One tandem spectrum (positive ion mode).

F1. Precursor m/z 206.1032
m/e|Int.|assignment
60.0445|21|C2H6NO+ loss of C7H6N4
70.0650|85|C4H8N+ loss of C5H4N4O
71.0490|42|C4H7O+ loss of C5H5N5
88.0755|21|
106.0860|126|
136.0615|497|C5H6N5+ loss of C4H6O
160.0964|78|
162.0770|44|C7H8N5+ loss of C2H4O
188.0338|77|
206.1031|1000|C9H12N5O+ (precursor)
Call: Best ion formula, uncertain: C9H12N5O+. Eluted at 0.4 min.

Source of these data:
Organism listed for the study: Alternaria
Mass spectrometer: Q Exactive
Material: fungal culture extract
Extract: ethyl acetate
Time: 3 weeks
Method: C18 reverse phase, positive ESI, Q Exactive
Dataset: Chemical and Genetic Fungal Diversity
Keywords: LCMS, ALTERNARIA
